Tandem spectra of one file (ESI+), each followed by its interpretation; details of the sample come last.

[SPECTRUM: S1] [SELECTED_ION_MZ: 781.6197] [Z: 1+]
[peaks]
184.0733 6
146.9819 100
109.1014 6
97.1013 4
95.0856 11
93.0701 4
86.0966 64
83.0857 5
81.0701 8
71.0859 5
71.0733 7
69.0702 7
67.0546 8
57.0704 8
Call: Low-mass fragments fit 109.1014 C8H13+, 95.0856 C7H11+, 86.0966 C5H12N+, 81.0701 C6H9+, 71.0859 C5H11+, 69.0702 C5H9+, 67.0546 C5H7+, 57.0704 C4H9+. Formula: undetermined. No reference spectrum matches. It comes off at 6.8 min.

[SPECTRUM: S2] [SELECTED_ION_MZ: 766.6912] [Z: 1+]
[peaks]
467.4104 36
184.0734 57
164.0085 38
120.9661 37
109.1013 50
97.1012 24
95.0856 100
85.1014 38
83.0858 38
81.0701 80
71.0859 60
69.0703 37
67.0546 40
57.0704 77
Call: Low-mass fragments fit 109.1013 C8H13+, 97.1012 C7H13+, 95.0856 C7H11+, 85.1014 C6H13+, 83.0858 C6H11+, 81.0701 C6H9+, 71.0859 C5H11+, 69.0703 C5H9+, 67.0546 C5H7+, 57.0704 C4H9+. Formula: undetermined. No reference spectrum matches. It comes off at 6.9 min.

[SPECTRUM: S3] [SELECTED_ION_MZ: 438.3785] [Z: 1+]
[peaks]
346.9160 5
240.1521 8
239.1491 33 C10H23O6+ (loss of C13H29N)
231.8426 5
181.0495 11
177.1120 6
163.0756 5
161.0599 8
153.0546 6
134.0890 5
133.0860 67
89.0598 100
81.0702 5 C6H9+
57.0704 7 C4H9+
Call: Ion C23H52NO6+, likely [M+NH4]+ of C23H48O6; structure open. Class: Organooxygen compounds. Estimated probability 0.80. It comes off at 6.9 min.
Chance of each structure for C23H48O6 [M+NH4]+: 2-[2-[2-[2-(2-tridecoxyethoxy)ethoxy]ethoxy]ethoxy]ethanol, CCCCCCCCCCCCCOCCOCCOCCOCCOCCO (10%) | CCCCCCCCCCCC(C)OCCOCCOCCOCCOCCO (in silico) (7%) | other (83%)

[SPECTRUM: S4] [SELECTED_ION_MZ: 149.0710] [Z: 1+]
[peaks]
149.0709 41 C8H9N2O+ (precursor)
140.0825 7
131.0607 8 C8H7N2+ (loss of H2O)
130.0498 7
126.0551 100
125.1570 8
122.0712 24
119.0551 8
109.0480 11
108.0683 12 C6H8N2+•
108.0445 90 C6H6NO+ (loss of C2H3N)
84.0445 15 C4H6NO+ (loss of C4H3N)
80.0497 8 C5H6N+ (loss of C3H3NO)
67.0295 33 C3H3N2+ (loss of C5H6O)
Call: Ion formula C8H9N2O+; adduct and structure open. Estimated probability 0.99. It comes off at 6.9 min.

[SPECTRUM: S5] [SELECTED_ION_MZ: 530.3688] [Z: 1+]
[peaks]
309.1335 32
263.1280 15 C15H19O4+
254.0743 14
253.0708 100 C12H13O6+
235.0602 32 C12H11O5+
225.0761 19 C11H13O5+
209.0810 40 C11H13O4+
207.0654 42 C11H11O4+
181.0862 15 C10H13O3+
181.0496 96 C9H9O4+
179.0705 15 C10H11O3+
163.0755 44 C10H11O2+
161.0600 21 C10H9O2+
153.0547 12 C8H9O3+
Call: Ion C28H52NO8+, likely [M+NH4]+ of C28H48O8; structure open. Estimated probability 0.87. It comes off at 6.9 min.

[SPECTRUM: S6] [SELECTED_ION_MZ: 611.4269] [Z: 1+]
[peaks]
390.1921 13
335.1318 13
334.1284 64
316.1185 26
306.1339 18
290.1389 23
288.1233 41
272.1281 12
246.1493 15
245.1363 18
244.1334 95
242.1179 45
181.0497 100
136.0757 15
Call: Low-mass fragments fit 136.0757 C8H10NO+. Formula: undetermined. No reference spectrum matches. It comes off at 6.9 min.

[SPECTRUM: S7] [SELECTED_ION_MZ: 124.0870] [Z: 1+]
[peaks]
124.0871 100 C6H10N3+ (precursor)
112.0394 1
108.0445 9
107.0604 6 C6H7N2+ (loss of NH3)
96.0444 1
84.0446 2
83.0606 5 C4H7N2+ (loss of C2H3N)
81.0449 1 C4H5N2+ (loss of C2H5N)
81.0337 1
80.0497 2 C5H6N+ (loss of CH4N2)
Call: Ion formula C6H10N3+; adduct and structure open. Class: Diazines. Estimated probability 1.00. It comes off at 7.0 min.

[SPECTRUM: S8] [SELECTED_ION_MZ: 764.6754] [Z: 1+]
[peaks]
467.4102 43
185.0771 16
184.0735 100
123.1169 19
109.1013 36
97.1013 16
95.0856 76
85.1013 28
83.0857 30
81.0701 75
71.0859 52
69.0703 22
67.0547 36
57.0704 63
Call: Low-mass fragments fit 123.1169 C9H15+, 109.1013 C8H13+, 97.1013 C7H13+, 95.0856 C7H11+, 85.1013 C6H13+, 83.0857 C6H11+, 81.0701 C6H9+, 71.0859 C5H11+, 69.0703 C5H9+, 67.0547 C5H7+. Formula: undetermined. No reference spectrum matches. It comes off at 7.0 min.

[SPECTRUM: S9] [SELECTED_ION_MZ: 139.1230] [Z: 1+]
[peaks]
139.1230 100 C8H15N2+ (precursor)
122.0714 12
111.0918 5 C6H11N2+ (loss of C2H4)
99.0554 6
98.0965 8 C6H12N+ (loss of C2H3N)
98.0713 25
98.0475 3
97.0761 7 C5H9N2+ (loss of C3H6)
95.0604 7 C5H7N2+ (loss of C3H8)
81.0451 3 C4H5N2+ (loss of C4H10)
74.0967 29 C4H12N+ (loss of C4H3N)
70.0655 3 C4H8N+ (loss of C4H7N)
58.0293 7
56.0500 5 C3H6N+ (loss of C5H9N)
Call: Ion formula probably C8H15N2+. This scan alone may not settle the call. Estimated probability 0.86. It comes off at 7.0 min.

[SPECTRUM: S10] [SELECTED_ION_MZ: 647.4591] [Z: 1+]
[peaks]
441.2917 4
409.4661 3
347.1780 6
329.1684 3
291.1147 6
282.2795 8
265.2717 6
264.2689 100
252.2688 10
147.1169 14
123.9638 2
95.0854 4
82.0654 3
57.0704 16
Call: Ion formula C42H64O3P+; adduct and structure open. This scan alone may not settle the call. Much of the strong signal is not assigned to this ion. It comes off at 7.1 min.

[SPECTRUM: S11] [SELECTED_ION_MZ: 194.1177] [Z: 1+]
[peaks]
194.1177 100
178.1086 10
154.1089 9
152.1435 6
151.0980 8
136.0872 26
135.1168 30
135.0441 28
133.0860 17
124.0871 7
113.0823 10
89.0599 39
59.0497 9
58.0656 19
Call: Ion formula C11H16NO2+; adduct and structure open. This scan alone may not settle the call. It comes off at 7.1 min.

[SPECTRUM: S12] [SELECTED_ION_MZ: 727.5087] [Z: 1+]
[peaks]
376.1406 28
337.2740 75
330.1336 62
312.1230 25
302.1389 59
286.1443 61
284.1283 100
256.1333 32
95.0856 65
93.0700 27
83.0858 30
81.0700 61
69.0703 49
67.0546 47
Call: Low-mass fragments fit 95.0856 C7H11+, 93.0700 C7H9+, 83.0858 C6H11+, 81.0700 C6H9+, 69.0703 C5H9+, 67.0546 C5H7+. Formula candidates: C37H72N2NaO10+ (score 0.24, explains 100%). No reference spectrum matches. It comes off at 7.2 min.

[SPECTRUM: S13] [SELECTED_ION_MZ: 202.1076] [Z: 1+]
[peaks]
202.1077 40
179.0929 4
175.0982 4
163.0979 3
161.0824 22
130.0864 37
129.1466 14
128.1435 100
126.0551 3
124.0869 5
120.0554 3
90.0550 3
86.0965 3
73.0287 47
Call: Ion formula C9H16NO4+; adduct and structure open. It comes off at 7.2 min.

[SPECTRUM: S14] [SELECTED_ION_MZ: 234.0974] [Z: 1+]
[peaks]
234.0974 20 C9H16NO6+ (precursor)
217.1071 3
189.1135 3
188.0919 46 C8H14NO4+ (loss of CH2O2)
160.0967 2
151.0977 2
138.1647 2
124.1085 2
124.0871 4
116.0707 3
112.0866 3
91.8898 4
74.0320 4
73.0287 100 C3H5O2+ (loss of C6H11NO4)
Call: Ion C9H16NO6+, likely [M+H]+ of C9H15NO6; structure open. Class: Carboxylic acids and derivatives. This scan alone may not settle the call. Estimated probability 0.81. It comes off at 7.2 min.
Chance of each structure for C9H15NO6 [M+H]+: 2-[bis(2-formyloxyethyl)amino]ethyl formate, O=COCCN(CCOC=O)CCOC=O (41%) | 3-[bis(2-formyloxyethyl)amino]propanoic acid, O=COCCN(CCOC=O)CCC(=O)O (4%) | other (55%)

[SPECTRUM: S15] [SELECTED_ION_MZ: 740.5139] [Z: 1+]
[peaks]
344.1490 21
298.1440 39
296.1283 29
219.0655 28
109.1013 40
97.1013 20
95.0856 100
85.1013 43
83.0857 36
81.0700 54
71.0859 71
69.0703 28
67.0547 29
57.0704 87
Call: Low-mass fragments fit 109.1013 C8H13+, 97.1013 C7H13+, 95.0856 C7H11+, 85.1013 C6H13+, 83.0857 C6H11+, 81.0700 C6H9+, 71.0859 C5H11+, 69.0703 C5H9+, 67.0547 C5H7+. Formula: undetermined. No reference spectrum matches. It comes off at 7.3 min.

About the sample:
Organism: Homo sapiens
Instrument: Q Exactive
Study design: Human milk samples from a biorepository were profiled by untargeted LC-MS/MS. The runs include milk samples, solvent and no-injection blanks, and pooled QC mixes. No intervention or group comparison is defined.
Sample metadata: material: human milk
Keywords: Human milk, Breastmilk
